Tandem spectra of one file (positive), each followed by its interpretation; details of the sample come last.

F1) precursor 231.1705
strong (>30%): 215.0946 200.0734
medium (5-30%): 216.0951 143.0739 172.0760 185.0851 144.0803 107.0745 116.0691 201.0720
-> Best ion formula, uncertain: C11H23N2O3+. This scan alone may not settle the call. Much of the strong signal is not assigned to this ion. Eluted at 42 s.

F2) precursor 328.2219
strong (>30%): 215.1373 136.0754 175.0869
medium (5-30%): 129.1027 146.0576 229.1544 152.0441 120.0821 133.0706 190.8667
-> Best ion formula, uncertain: C16H30N3O4+. The call may need more than this one scan. Eluted at 175 s.

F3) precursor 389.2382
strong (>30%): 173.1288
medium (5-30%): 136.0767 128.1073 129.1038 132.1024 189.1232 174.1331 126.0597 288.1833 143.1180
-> Best ion formula, uncertain: C17H33N4O6+. The call may need more than this one scan. Eluted at 185 s.
Assigned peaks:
  128.1073 C7H14NO+
  129.1038 C6H13N2O+
  132.1024 C6H14NO2+
  136.0767 C8H10NO+
  143.1180 C7H15N2O+
  173.1288 C8H17N2O2+
  189.1232 C8H17N2O3+
  288.1833 C14H26NO5+

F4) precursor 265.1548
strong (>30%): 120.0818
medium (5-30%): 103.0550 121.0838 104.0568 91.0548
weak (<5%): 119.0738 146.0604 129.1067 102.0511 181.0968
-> Tentatively Phenylalanylvaline, CC(C)C(NC(=O)C(N)Cc1ccccc1)C(=O)O or a related isomer (C14H20N2O3, [M+H]+). Likely class: Carboxylic acids and derivatives. Eluted at 92 s.
Assigned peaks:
  91.0548 C7H7+
  103.0550 C8H7+
  120.0818 C8H10N+
  146.0604 C9H8NO+
Ranked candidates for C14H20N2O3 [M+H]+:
  Phenylalanylvaline, CC(C)C(NC(=O)C(N)Cc1ccccc1)C(=O)O: 0.63
  none of these: 0.37

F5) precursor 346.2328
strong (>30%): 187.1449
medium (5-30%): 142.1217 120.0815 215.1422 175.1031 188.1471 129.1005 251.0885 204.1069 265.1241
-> Ion C16H32N3O5+, likely [M+H]+ of C16H31N3O5; structure open. This scan alone may not settle the call. Eluted at 198 s.
Assigned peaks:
  120.0815 C8H10N+
  187.1449 C9H19N2O2+
Ranked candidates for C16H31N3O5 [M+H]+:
  Thr-Ile-Leu, CCC(C)C(NC(=O)C(N)C(C)O)C(=O)NC(CC(C)C)C(=O)O: 0.08
  Thr-Ile-Ile, CCC(C)C(NC(=O)C(NC(=O)C(N)C(C)O)C(C)CC)C(=O)O: 0.06
  Thr-Leu-Ile, CCC(C)C(NC(=O)C(CC(C)C)NC(=O)C(N)C(C)O)C(=O)O: 0.04
  Thr-Leu-Leu, CC(C)CC(NC(=O)C(CC(C)C)NC(=O)C(N)C(C)O)C(=O)O: 0.04
  none of these: 0.78

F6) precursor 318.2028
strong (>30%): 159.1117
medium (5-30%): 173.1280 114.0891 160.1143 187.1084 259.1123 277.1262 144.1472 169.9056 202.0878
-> Ion C14H28N3O5+, likely [M+H]+ of C14H27N3O5; structure open. Eluted at 134 s.

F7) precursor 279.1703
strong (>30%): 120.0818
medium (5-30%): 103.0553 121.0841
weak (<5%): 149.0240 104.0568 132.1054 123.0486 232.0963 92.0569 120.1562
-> Tentatively 2-[[(2S)-2-amino-3-phenylpropanoyl]amino]hexanoic acid, CCCCC(NC(=O)C(N)Cc1ccccc1)C(=O)O or a related isomer (C15H22N2O3, [M+H]+). Eluted at 182 s.
Assigned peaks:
  103.0553 C8H7+
  120.0818 C8H10N+

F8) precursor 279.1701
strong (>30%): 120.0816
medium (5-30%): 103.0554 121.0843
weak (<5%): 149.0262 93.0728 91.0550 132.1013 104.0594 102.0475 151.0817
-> Tentatively 2-[[(2S)-2-amino-3-phenylpropanoyl]amino]hexanoic acid, CCCCC(NC(=O)C(N)Cc1ccccc1)C(=O)O or a related isomer (C15H22N2O3, [M+H]+). Eluted at 183 s.
Assigned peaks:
  103.0554 C8H7+
  120.0816 C8H10N+

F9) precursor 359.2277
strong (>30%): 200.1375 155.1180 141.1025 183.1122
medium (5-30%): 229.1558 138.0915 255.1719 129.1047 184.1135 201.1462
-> Best ion formula, uncertain: C16H31N4O5+. This scan alone may not settle the call. Eluted at 203 s.
Assigned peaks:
  138.0915 C8H12NO+
  141.1025 C7H13N2O+
  155.1180 C8H15N2O+
  183.1122 C9H15N2O2+
  229.1558 C11H21N2O3+
  255.1719 C13H23N2O3+

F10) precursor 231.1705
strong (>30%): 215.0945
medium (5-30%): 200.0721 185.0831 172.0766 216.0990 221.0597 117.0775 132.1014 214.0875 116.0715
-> Best ion formula, uncertain: C11H23N2O3+. This scan alone may not settle the call. Much of the strong signal is not assigned to this ion. Eluted at 43 s.

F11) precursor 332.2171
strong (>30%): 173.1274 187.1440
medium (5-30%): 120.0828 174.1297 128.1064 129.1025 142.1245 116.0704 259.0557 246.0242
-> Best ion formula, uncertain: C15H30N3O5+. This scan alone may not settle the call. Eluted at 138 s.

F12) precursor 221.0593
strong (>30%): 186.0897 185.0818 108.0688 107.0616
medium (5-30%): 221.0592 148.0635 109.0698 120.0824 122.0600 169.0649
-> Ion C10H10ClN4+, likely [M+H]+ of C10H9ClN4; structure open. Eluted at 35 s.
Assigned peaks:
  107.0616 C6H7N2+
  108.0688 C6H8N2+•
  122.0600 C5H6N4+•
  169.0649 C10H7N3+•
  185.0818 C10H9N4+ (loss of HCl)
  186.0897 C10H10N4+•
  221.0592 C10H10ClN4+ (precursor)
Ranked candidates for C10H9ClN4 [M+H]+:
  4-N-(6-chloropyridazin-3-yl)benzene-1,4-diamine, Nc1ccc(Nc2ccc(Cl)nn2)cc1: 0.22
  none of these: 0.78

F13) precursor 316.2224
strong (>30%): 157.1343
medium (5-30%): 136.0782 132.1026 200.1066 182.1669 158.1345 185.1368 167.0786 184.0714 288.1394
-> Best ion formula, uncertain: C15H30N3O4+. This scan alone may not settle the call. Eluted at 198 s.
Assigned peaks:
  132.1026 C6H14NO2+
  157.1343 C8H17N2O+
Ranked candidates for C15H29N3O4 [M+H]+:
  Leu-Ala-Leu, CC(C)CC(N)C(=O)NC(C)C(=O)NC(CC(C)C)C(=O)O: 0.16
  Ala-Leu-Leu, CC(C)CC(NC(=O)C(CC(C)C)NC(=O)C(C)N)C(=O)O: 0.10
  Ala-Leu-Ile, CCC(C)C(NC(=O)C(CC(C)C)NC(=O)C(C)N)C(=O)O: 0.09
  Ala-Ile-Ile, CCC(C)C(NC(=O)C(NC(=O)C(C)N)C(C)CC)C(=O)O: 0.06
  Ala-Ile-Leu, CCC(C)C(NC(=O)C(C)N)C(=O)NC(CC(C)C)C(=O)O: 0.05
  none of these: 0.54

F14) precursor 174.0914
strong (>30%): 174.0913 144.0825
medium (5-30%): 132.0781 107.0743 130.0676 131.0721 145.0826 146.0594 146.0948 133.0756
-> Ion C11H12NO+, likely [M+H]+ of C11H11NO; structure open. Eluted at 40 s.

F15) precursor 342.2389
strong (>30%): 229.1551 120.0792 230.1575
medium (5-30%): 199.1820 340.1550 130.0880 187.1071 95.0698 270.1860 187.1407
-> Best ion formula, uncertain: C17H32N3O4+. This scan alone may not settle the call. Eluted at 206 s.

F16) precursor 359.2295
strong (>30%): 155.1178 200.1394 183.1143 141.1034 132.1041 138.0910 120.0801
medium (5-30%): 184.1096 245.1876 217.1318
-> Tentatively Asn-Ile-Leu, CCC(C)C(NC(=O)C(N)CC(N)=O)C(=O)NC(CC(C)C)C(=O)O or a related isomer (C16H30N4O5, [M+H]+). This scan alone may not settle the call. Eluted at 212 s.
Assigned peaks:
  120.0801 C8H10N+
  138.0910 C8H12NO+
  141.1034 C7H13N2O+
  155.1178 C8H15N2O+
  183.1143 C9H15N2O2+
  200.1394 C9H18N3O2+
  245.1876 C12H25N2O3+

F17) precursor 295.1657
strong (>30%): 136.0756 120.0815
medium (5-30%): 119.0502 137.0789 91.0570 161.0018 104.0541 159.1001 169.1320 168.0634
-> Tentatively H-Tyr-Leu-OH, CC(C)CC(NC(=O)C(N)Cc1ccc(O)cc1)C(=O)O or a related isomer (C15H22N2O4, [M+H]+). Eluted at 153 s.
Assigned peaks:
  119.0502 C8H7O+
  120.0815 C8H10N+
  136.0756 C8H10NO+

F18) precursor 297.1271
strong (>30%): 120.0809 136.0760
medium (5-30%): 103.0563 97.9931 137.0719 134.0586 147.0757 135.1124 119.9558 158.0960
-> Best ion formula, uncertain: C14H21N2O3S+. Eluted at 161 s.
Assigned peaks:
  97.9931 C3H2N2S+•
  120.0809 C8H10N+
  135.1124 C5H15N2O2+
  136.0760 C8H10NO+
  137.0719 C7H9N2O+
  147.0757 C5H11N2O3+
  158.0960 C11H12N+

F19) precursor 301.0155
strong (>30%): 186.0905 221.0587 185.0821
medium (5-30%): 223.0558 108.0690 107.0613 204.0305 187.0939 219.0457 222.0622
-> Precursor loses SO3 to 221.0587. Ranked ion formulas (unconfirmed): C10H10ClN4O3S+ 0.14. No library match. Eluted at 36 s.

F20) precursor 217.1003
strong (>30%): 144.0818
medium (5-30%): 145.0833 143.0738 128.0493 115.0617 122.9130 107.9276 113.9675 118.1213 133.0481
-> Formula: undetermined. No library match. Eluted at 104 s.

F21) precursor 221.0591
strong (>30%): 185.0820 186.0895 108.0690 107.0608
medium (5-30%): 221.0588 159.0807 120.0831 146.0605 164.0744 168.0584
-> Ion C10H10ClN4+, likely [M+H]+ of C10H9ClN4; structure open. Eluted at 66 s.
Assigned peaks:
  107.0608 C6H7N2+
  108.0690 C6H8N2+•
  185.0820 C10H9N4+ (loss of HCl)
  186.0895 C10H10N4+•
  221.0588 C10H10ClN4+ (precursor)

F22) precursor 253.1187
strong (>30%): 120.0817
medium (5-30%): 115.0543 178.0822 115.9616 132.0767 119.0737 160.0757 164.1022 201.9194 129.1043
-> Composition C12H17N2O4+; not identified further. This scan alone may not settle the call. Much of the strong signal is not assigned to this ion. Eluted at 54 s.

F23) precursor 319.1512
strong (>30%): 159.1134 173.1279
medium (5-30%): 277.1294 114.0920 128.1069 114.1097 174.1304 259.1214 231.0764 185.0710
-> Best ion formula, uncertain: C14H19N6O3+. This scan alone may not settle the call. Eluted at 145 s.
Assigned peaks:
  114.0920 C6H12NO+
  128.1069 C7H14NO+
  159.1134 C7H15N2O2+
  185.0710 C11H9N2O+
  231.0764 C12H11N2O3+ (loss of C2H8N4)
  259.1214 C13H15N4O2+ (loss of CH4N2O)
  277.1294 C13H17N4O3+ (loss of CH2N2)

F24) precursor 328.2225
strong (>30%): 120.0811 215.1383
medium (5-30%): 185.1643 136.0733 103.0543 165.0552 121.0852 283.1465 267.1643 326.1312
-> Ranked ion formulas (unconfirmed): C16H30N3O4+ 0.69. Top candidate: [M+H]+ of C16H29N3O4. If C16H30N3O4+: fragments: 215.1383 C10H19N2O3+, 185.1643 C10H21N2O+, 165.0552 C9H9O3+, 120.0811 C8H10N+, 103.0543 C8H7+. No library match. Eluted at 156 s.

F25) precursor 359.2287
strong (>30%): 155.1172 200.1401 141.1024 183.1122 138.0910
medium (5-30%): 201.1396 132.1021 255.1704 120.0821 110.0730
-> Best ion formula, uncertain: C16H31N4O5+. Eluted at 210 s.
Assigned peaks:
  120.0821 C8H10N+
  132.1021 C6H14NO2+
  138.0910 C8H12NO+
  141.1024 C7H13N2O+
  155.1172 C8H15N2O+
  183.1122 C9H15N2O2+
  200.1401 C9H18N3O2+
  201.1396 C13H17N2+
  255.1704 C13H23N2O3+
Ranked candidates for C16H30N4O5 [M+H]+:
  Asn-Leu-Leu, CC(C)CC(NC(=O)C(CC(C)C)NC(=O)C(N)CC(N)=O)C(=O)O: 0.09
  Leu-Asn-Ile, CCC(C)C(NC(=O)C(CC(N)=O)NC(=O)C(N)CC(C)C)C(=O)O: 0.05
  Ile-Asn-Leu, CCC(C)C(N)C(=O)NC(CC(N)=O)C(=O)NC(CC(C)C)C(=O)O: 0.04
  none of these: 0.82

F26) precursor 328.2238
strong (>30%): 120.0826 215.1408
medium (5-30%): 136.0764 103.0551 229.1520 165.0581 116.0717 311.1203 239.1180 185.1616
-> Low-mass fragments fit 116.0717 C5H10NO2+, 103.0551 C8H7+. Formula: undetermined. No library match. Eluted at 159 s.

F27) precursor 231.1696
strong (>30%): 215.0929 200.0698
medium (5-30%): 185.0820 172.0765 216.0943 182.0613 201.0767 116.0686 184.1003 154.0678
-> Best ion formula, uncertain: C11H23N2O3+. This scan alone may not settle the call. Much of the strong signal is not assigned to this ion. Eluted at 48 s.

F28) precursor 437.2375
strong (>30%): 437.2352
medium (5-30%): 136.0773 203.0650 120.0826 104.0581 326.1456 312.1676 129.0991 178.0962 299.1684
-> Low-mass fragments fit 136.0773 C8H10NO+. Formula: undetermined. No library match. Eluted at 208 s.

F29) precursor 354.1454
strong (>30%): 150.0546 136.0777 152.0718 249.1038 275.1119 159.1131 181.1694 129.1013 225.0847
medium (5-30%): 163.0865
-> Best ion formula, uncertain: C19H20N3O4+. This scan alone may not settle the call. Eluted at 192 s.

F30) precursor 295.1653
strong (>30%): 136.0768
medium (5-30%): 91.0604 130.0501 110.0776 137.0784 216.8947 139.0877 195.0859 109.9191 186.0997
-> Best ion formula, uncertain: C15H23N2O4+. Much of the strong signal is not assigned to this ion. Eluted at 110 s.

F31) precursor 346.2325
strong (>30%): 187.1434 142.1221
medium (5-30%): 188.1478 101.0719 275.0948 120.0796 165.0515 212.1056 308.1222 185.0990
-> Ion C16H32N3O5+, likely [M+H]+ of C16H31N3O5; structure open. This scan alone may not settle the call. Eluted at 194 s.
Assigned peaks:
  101.0719 C4H9N2O+
  142.1221 C8H16NO+
  165.0515 C4H9N2O5+
  187.1434 C9H19N2O2+
Ranked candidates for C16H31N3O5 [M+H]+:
  Thr-Ile-Leu, CCC(C)C(NC(=O)C(N)C(C)O)C(=O)NC(CC(C)C)C(=O)O: 0.08
  Thr-Ile-Ile, CCC(C)C(NC(=O)C(NC(=O)C(N)C(C)O)C(C)CC)C(=O)O: 0.06
  Thr-Leu-Ile, CCC(C)C(NC(=O)C(CC(C)C)NC(=O)C(N)C(C)O)C(=O)O: 0.04
  Thr-Leu-Leu, CC(C)CC(NC(=O)C(CC(C)C)NC(=O)C(N)C(C)O)C(=O)O: 0.04
  none of these: 0.78

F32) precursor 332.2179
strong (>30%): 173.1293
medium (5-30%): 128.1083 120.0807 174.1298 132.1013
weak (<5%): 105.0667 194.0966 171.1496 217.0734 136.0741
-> Ion C15H30N3O5+, likely [M+H]+ of C15H29N3O5; structure open. Eluted at 202 s.
Assigned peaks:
  105.0667 C3H9N2O2+
  120.0807 C8H10N+
  128.1083 C7H14NO+
  132.1013 C6H14NO2+
  171.1496 C9H19N2O+
  173.1293 C8H17N2O2+
Ranked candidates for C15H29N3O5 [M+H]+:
  Ser-Ile-Ile, CCC(C)C(NC(=O)C(NC(=O)C(N)CO)C(C)CC)C(=O)O: 0.16
  Ser-Leu-Leu, CC(C)CC(NC(=O)C(CC(C)C)NC(=O)C(N)CO)C(=O)O: 0.11
  Ser-Ile-Leu, CCC(C)C(NC(=O)C(N)CO)C(=O)NC(CC(C)C)C(=O)O: 0.08
  Thr-Val-Leu, CC(C)CC(NC(=O)C(NC(=O)C(N)C(C)O)C(C)C)C(=O)O: 0.08
  Thr-Val-Ile, CCC(C)C(NC(=O)C(NC(=O)C(N)C(C)O)C(C)C)C(=O)O: 0.08
  none of these: 0.49

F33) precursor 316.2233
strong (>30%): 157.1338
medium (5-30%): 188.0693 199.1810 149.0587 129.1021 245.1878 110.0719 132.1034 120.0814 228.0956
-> Ion C15H30N3O4+, likely [M+H]+ of C15H29N3O4; structure open. Eluted at 209 s.
Assigned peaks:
  110.0719 C5H8N3+
  120.0814 C8H10N+
  129.1021 C6H13N2O+
  132.1034 C6H14NO2+
  149.0587 C7H7N3O+•
  157.1338 C8H17N2O+
  199.1810 C11H23N2O+
  245.1878 C12H25N2O3+ (loss of C3H5NO)
Ranked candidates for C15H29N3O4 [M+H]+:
  Leu-Ala-Leu, CC(C)CC(N)C(=O)NC(C)C(=O)NC(CC(C)C)C(=O)O: 0.20
  Ala-Leu-Leu, CC(C)CC(NC(=O)C(CC(C)C)NC(=O)C(C)N)C(=O)O: 0.12
  Ala-Leu-Ile, CCC(C)C(NC(=O)C(CC(C)C)NC(=O)C(C)N)C(=O)O: 0.11
  Ala-Ile-Ile, CCC(C)C(NC(=O)C(NC(=O)C(C)N)C(C)CC)C(=O)O: 0.08
  Ala-Ile-Leu, CCC(C)C(NC(=O)C(C)N)C(=O)NC(CC(C)C)C(=O)O: 0.06
  none of these: 0.43

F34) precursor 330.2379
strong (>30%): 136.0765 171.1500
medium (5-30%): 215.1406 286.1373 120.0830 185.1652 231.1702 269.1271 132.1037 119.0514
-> Best ion formula, uncertain: C16H32N3O4+. This scan alone may not settle the call. Much of the strong signal is not assigned to this ion. Eluted at 187 s.

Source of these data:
Sample origin: Homo sapiens
Instrument: maXis
Study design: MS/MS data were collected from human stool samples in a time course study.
Method: maXis instrument, MS/MS
Material: stool
Data set: Human Stool Study from Human Stool
Tags: Human, Time Course, Stool
MassIVE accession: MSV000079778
